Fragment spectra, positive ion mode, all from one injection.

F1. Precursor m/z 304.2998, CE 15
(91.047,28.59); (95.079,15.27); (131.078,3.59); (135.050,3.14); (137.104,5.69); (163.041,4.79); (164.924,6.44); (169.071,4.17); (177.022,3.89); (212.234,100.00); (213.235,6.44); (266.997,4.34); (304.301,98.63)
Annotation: Ion formula C21H38N+; adduct and structure open. This scan alone may not settle the call. Much of the strong signal is not assigned to this ion. Eluted at 143 s.

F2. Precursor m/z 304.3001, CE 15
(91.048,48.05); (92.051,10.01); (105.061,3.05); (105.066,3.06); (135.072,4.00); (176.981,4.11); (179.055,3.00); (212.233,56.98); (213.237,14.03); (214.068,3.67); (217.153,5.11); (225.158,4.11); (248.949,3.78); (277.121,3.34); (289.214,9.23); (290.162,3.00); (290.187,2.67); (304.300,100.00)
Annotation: Ion formula C21H38N+; adduct and structure open. This scan alone may not settle the call. Much of the strong signal is not assigned to this ion. Eluted at 148 s.

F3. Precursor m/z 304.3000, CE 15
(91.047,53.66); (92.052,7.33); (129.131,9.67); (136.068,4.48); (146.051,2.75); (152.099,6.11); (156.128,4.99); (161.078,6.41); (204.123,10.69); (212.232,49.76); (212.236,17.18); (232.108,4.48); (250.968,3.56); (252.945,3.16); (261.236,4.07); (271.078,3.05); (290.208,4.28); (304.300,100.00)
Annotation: Ion formula C21H38N+; adduct and structure open. This scan alone may not settle the call. Eluted at 132 s.

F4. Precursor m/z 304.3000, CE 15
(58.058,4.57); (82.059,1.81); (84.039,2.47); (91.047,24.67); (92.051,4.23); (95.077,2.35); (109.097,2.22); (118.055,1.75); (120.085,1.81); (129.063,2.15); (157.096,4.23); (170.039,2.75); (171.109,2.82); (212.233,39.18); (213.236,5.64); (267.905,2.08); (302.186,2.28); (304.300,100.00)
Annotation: Ion formula C21H38N+; adduct and structure open. This scan alone may not settle the call. Eluted at 133 s.

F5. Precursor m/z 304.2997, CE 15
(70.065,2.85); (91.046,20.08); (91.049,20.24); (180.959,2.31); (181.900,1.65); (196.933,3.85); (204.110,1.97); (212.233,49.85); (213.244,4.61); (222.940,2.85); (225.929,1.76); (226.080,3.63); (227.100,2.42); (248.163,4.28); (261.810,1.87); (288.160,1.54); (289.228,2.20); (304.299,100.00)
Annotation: Ion formula C21H38N+; adduct and structure open. Eluted at 146 s.

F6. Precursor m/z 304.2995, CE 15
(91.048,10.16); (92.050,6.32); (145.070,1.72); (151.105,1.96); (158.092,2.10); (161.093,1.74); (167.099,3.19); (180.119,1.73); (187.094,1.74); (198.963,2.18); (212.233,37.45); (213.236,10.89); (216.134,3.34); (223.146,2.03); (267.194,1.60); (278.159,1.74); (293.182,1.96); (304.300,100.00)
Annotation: Ion formula C21H38N+; adduct and structure open. This scan alone may not settle the call. Eluted at 136 s.

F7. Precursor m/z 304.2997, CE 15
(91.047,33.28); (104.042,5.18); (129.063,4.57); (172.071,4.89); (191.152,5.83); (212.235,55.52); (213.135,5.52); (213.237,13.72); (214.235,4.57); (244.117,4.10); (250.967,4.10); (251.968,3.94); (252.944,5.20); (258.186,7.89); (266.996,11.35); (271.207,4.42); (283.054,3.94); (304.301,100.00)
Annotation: [M]+ of C21H38N; a weak lead is Benzododecinium, CCCCCCCCCCCC[N+](C)(C)Cc1ccccc1 or something close to it. Eluted at 146 s.

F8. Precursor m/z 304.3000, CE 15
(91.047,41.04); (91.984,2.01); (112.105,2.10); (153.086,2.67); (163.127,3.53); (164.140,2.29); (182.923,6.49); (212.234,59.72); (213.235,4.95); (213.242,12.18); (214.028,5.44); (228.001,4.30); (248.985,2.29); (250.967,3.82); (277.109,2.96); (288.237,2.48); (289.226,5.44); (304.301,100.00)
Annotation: Benzododecinium, CCCCCCCCCCCC[N+](C)(C)Cc1ccccc1 or a close isomer (C21H38N, [M]+). Class: Benzene and substituted derivatives. This scan alone may not settle the call. (p = 0.91). Eluted at 138 s.
Peak formulas, by exact mass: m/z 304.301 C21H38N+ precursor | m/z 212.234 C14H30N+ (C7H8 lost)
Candidates for C21H38N [M]+, with the chance of each: 0.91 Benzododecinium, CCCCCCCCCCCC[N+](C)(C)Cc1ccccc1 | 0.09 other

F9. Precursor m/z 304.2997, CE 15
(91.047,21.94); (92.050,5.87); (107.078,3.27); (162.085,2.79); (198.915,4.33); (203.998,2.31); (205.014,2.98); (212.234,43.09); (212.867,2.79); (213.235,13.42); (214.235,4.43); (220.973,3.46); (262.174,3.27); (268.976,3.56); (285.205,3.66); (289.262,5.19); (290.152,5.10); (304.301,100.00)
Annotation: Likely Benzododecinium, CCCCCCCCCCCC[N+](C)(C)Cc1ccccc1 or a close isomer (C21H38N, [M]+). Eluted at 129 s.

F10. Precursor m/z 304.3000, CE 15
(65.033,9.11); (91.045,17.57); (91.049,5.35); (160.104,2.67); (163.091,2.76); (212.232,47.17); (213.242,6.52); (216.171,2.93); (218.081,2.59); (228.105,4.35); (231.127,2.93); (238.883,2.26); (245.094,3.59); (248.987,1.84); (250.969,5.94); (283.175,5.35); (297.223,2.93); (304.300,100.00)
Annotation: Best ion formula, uncertain: C21H38N+. Eluted at 139 s.

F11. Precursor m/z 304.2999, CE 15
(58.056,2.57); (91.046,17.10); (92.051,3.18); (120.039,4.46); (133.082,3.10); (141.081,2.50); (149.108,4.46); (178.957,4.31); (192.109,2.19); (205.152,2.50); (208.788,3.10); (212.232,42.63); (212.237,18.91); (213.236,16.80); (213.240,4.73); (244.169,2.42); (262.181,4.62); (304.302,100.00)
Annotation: Best ion formula, uncertain: C21H38N+. Eluted at 135 s.

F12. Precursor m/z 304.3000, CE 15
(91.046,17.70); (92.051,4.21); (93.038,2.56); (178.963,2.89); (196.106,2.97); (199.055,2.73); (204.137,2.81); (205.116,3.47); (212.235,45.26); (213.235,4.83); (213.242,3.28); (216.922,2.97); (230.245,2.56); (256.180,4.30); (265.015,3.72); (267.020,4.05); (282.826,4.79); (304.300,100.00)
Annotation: Benzododecinium, CCCCCCCCCCCC[N+](C)(C)Cc1ccccc1 or a close isomer (C21H38N, [M]+). Class: Benzene and substituted derivatives. This scan alone may not settle the call. (p = 0.91). Eluted at 130 s.
Peak formulas, by exact mass: m/z 304.300 C21H38N+ precursor | m/z 212.235 C14H30N+ (C7H8 lost)
Candidates for C21H38N [M]+, with the chance of each: 0.91 Benzododecinium, CCCCCCCCCCCC[N+](C)(C)Cc1ccccc1 | 0.09 other

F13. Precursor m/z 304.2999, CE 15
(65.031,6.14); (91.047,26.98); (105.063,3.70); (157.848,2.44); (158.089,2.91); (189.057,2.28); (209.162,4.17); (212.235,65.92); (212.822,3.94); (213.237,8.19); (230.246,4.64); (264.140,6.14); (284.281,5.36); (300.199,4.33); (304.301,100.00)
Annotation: Benzododecinium, CCCCCCCCCCCC[N+](C)(C)Cc1ccccc1 or a close isomer (C21H38N, [M]+). Class: Benzene and substituted derivatives. This scan alone may not settle the call. (p = 0.91). Eluted at 125 s.
Peak formulas, by exact mass: m/z 304.301 C21H38N+ precursor | m/z 212.235 C14H30N+ (C7H8 lost)
Candidates for C21H38N [M]+, with the chance of each: 0.91 Benzododecinium, CCCCCCCCCCCC[N+](C)(C)Cc1ccccc1 | 0.09 other

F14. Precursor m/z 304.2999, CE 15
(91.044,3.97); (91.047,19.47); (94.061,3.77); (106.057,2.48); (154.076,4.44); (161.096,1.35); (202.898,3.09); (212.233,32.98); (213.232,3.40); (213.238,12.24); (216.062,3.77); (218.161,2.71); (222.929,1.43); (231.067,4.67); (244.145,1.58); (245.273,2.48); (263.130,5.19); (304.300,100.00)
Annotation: Best ion formula, uncertain: C21H38N+. Eluted at 134 s.

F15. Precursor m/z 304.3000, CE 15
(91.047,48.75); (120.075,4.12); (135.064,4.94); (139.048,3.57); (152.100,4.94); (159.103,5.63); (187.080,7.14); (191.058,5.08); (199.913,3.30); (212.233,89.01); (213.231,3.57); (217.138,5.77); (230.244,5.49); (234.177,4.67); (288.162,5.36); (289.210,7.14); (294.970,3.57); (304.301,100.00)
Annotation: Ion formula C21H38N+; adduct and structure open. This scan alone may not settle the call. Much of the strong signal is not assigned to this ion. Eluted at 131 s.

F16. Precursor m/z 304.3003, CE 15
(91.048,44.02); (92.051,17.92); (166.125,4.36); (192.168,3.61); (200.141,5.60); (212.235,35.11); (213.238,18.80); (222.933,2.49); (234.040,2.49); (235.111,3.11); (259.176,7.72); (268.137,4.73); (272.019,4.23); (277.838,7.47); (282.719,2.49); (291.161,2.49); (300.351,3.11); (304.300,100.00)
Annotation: Best ion formula, uncertain: C21H38N+. Eluted at 144 s.

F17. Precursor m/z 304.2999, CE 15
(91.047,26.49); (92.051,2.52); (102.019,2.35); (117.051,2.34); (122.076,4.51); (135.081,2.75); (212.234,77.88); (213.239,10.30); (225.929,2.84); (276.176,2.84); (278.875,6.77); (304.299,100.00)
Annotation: Ion formula C21H38N+; adduct and structure open. This scan alone may not settle the call. Much of the strong signal is not assigned to this ion. Eluted at 126 s.

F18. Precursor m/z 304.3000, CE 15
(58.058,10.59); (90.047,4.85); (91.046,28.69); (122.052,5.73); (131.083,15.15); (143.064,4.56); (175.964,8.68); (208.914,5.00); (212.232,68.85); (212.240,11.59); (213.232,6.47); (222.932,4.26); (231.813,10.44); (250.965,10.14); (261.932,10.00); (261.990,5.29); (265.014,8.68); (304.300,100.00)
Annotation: Best ion formula, uncertain: C21H38N+. Much of the strong signal is not assigned to this ion. Eluted at 149 s.

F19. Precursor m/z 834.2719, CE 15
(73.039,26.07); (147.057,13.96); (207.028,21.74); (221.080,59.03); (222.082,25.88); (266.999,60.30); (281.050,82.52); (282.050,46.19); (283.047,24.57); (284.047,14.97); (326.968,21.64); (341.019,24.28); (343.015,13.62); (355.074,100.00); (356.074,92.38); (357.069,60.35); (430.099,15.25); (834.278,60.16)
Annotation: Reads as siloxane background ion. This scan alone may not settle the call. (p = 0.92). Eluted at 147 s.

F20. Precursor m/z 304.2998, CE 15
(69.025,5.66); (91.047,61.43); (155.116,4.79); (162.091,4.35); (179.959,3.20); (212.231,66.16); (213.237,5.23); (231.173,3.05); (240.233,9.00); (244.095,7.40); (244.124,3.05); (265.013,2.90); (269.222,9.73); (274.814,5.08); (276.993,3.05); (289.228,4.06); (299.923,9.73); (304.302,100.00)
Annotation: Ion formula C21H38N+; adduct and structure open. This scan alone may not settle the call. Much of the strong signal is not assigned to this ion. Eluted at 142 s.

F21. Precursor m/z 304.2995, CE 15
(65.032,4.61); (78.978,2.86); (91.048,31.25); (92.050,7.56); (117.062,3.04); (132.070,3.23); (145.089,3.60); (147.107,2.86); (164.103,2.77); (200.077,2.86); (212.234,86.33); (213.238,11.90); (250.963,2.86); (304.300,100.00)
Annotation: Ion formula C21H38N+; adduct and structure open. This scan alone may not settle the call. Much of the strong signal is not assigned to this ion. Eluted at 137 s.

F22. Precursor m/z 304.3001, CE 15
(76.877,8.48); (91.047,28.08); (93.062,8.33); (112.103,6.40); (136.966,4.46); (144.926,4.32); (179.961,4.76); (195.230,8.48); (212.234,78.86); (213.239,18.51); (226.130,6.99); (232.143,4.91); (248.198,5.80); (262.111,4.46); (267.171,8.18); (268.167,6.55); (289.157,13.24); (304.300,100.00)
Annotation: Ion formula C21H38N+; adduct and structure open. This scan alone may not settle the call. Much of the strong signal is not assigned to this ion. Eluted at 147 s.

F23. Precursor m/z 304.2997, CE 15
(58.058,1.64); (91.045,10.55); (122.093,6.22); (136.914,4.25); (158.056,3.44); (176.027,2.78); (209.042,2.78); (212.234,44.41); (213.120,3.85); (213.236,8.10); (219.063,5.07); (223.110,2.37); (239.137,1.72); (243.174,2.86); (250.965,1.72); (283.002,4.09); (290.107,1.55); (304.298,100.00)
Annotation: Benzododecinium, CCCCCCCCCCCC[N+](C)(C)Cc1ccccc1 or a close isomer (C21H38N, [M]+). Class: Benzene and substituted derivatives. This scan alone may not settle the call. (p = 0.91). Eluted at 129 s.
Peak formulas, by exact mass: m/z 304.298 C21H38N+ precursor | m/z 212.234 C14H30N+ (C7H8 lost)
Candidates for C21H38N [M]+, with the chance of each: 0.91 Benzododecinium, CCCCCCCCCCCC[N+](C)(C)Cc1ccccc1 | 0.09 other

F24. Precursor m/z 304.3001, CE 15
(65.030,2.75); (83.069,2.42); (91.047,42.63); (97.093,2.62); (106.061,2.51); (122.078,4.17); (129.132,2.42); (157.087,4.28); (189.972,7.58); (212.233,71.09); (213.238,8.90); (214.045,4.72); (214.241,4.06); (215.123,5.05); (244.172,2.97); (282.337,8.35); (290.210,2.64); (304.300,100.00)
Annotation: Ion formula C21H38N+; adduct and structure open. This scan alone may not settle the call. Much of the strong signal is not assigned to this ion. Eluted at 123 s.

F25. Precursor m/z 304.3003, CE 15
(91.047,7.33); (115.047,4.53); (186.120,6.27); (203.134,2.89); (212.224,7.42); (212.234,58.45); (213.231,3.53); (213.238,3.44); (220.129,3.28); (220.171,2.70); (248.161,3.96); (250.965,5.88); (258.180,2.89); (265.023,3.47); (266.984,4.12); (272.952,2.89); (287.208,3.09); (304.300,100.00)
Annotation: [M]+ of C21H38N; a weak lead is Benzododecinium, CCCCCCCCCCCC[N+](C)(C)Cc1ccccc1 or something close to it. (p = 0.56). Eluted at 145 s.
Peak formulas, by exact mass: m/z 304.300 C21H38N+ precursor | m/z 212.234 C14H30N+ (C7H8 lost)
Candidates for C21H38N [M]+, with the chance of each: 0.56 Benzododecinium, CCCCCCCCCCCC[N+](C)(C)Cc1ccccc1 | 0.44 other

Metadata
Instrument: Waters SYNAPT G2-S
